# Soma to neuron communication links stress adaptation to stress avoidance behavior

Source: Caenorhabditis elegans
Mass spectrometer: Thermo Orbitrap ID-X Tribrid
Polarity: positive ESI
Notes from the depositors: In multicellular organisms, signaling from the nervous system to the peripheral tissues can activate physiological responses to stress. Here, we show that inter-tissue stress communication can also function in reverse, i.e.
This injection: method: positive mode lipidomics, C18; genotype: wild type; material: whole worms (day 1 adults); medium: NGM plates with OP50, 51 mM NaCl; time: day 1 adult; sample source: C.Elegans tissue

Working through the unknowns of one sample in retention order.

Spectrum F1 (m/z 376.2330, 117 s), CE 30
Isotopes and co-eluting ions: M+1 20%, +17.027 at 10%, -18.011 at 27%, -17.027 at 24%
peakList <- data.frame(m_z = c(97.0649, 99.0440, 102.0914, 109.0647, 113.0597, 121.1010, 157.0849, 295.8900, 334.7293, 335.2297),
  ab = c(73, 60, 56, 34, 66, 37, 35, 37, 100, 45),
  annotation = c("C6H9O+", "C5H7O2+", NA, "C7H9O+", "C6H9O2+", "C9H13+", "C8H13O3+", NA, NA, NA))
Result: Best ion formula, uncertain: C18H34NO7+. A better scan would help confirm this.

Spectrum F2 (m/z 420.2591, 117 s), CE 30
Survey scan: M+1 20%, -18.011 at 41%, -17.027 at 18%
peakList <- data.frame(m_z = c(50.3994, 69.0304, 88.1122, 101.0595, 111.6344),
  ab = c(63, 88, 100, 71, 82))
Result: Best ion formula, uncertain: C20H38NO8+. A better scan would help confirm this. Much of the strong signal is not assigned to this ion.

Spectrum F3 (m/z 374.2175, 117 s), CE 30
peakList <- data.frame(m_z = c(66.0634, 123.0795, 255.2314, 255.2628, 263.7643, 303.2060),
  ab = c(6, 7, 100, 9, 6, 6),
  annotation = c(NA, "C8H11O+", "C16H31O2+ (C2HNO5 lost)", NA, NA, NA))
Result: Best ion formula, uncertain: C18H32NO7+. A better scan would help confirm this. The spectrum may be mixed.

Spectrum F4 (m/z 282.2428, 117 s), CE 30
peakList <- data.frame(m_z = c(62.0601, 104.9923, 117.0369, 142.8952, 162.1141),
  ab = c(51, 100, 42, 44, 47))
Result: Best ion formula, uncertain: C17H32NO2+. A better scan would help confirm this. Much of the strong signal is not assigned to this ion. The spectrum may be mixed.

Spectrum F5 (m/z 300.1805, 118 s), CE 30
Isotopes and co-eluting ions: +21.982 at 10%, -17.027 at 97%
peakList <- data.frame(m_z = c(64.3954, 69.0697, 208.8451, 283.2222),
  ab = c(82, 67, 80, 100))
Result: Best ion formula, uncertain: C15H26NO5+. A better scan would help confirm this. Much of the strong signal is not assigned to this ion.

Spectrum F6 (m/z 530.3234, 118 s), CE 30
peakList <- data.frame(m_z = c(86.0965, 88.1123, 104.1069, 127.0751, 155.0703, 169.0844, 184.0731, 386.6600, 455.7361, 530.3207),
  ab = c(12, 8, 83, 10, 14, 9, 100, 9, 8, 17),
  annotation = c("C5H12N+", "C5H14N+", "C5H14NO+", "C7H11O2+", "C8H11O3+", NA, "C5H15NO4P+", NA, NA, "C27H49NO7P+ precursor"))
Result: C27H49NO7P+; most likely C27H48NO7P as [M+H]+. No structure assigned. The spectrum may be mixed.

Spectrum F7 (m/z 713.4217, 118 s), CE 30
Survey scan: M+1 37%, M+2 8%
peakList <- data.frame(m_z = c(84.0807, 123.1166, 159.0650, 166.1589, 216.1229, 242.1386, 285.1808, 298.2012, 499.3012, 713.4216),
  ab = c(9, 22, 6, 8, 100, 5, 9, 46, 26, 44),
  annotation = c("C5H10N+", "C9H15+", "C7H11O4+", "C11H20N+", "C10H18NO4+", "C12H20NO4+", "C14H25N2O4+", "C16H28NO4+", "C25H43N2O8+", "C36H61N2O12+ precursor"))
Result: Best ion formula, uncertain: C36H61N2O12+.

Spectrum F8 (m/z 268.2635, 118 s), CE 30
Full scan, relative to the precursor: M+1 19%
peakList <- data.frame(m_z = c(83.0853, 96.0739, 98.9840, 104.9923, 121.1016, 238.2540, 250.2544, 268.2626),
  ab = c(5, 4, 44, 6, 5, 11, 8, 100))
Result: Best ion formula, uncertain: C17H34NO+. A better scan would help confirm this.

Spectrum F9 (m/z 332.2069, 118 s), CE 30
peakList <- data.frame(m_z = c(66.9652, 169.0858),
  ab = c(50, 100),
  annotation = c(NA, "C9H13O3+ (C7H17NO3 lost)"))
Result: Best ion formula, uncertain: C16H30NO6+. A better scan would help confirm this. The spectrum may be mixed.

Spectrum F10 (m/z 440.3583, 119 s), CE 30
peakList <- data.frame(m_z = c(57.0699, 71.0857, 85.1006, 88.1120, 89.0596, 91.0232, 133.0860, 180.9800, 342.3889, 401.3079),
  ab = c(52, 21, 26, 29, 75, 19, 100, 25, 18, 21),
  annotation = c("C4H9+", "C5H11+", "C6H13+", NA, "C4H9O2+", NA, "C6H13O3+", NA, NA, NA))
Result: Best ion formula, uncertain: C22H50NO7+. The spectrum may be mixed.

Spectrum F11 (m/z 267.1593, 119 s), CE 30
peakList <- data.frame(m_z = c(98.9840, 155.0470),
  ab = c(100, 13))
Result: Ion formula C15H23O4+; adduct and structure open. A better scan would help confirm this. Much of the strong signal is not assigned to this ion. The spectrum may be mixed.

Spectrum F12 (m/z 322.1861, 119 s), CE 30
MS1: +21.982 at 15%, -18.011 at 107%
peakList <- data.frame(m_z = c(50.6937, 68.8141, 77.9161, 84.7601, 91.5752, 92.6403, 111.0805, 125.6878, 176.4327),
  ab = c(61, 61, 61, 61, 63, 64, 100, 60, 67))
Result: Best ion formula, uncertain: C14H28NO7+. A better scan would help confirm this. Much of the strong signal is not assigned to this ion.

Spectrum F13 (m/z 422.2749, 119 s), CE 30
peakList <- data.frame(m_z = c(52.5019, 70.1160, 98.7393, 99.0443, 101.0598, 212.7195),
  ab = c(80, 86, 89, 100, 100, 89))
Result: Best ion formula, uncertain: C20H40NO8+. Another ion of the same compound would help confirm this. The spectrum may be mixed.

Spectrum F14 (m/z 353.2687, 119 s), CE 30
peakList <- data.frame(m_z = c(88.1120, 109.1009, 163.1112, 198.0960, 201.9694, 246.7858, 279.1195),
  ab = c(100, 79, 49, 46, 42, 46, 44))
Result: Best ion formula, uncertain: C21H37O4+. A better scan would help confirm this. Much of the strong signal is not assigned to this ion. The spectrum may be mixed.

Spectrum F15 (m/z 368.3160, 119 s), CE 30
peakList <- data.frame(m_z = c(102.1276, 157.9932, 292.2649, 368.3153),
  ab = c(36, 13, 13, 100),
  annotation = c("C6H16N+", NA, NA, "C22H42NO3+ precursor"))
Result: Ion formula C22H42NO3+; adduct and structure open. A better scan would help confirm this. The spectrum may be mixed.
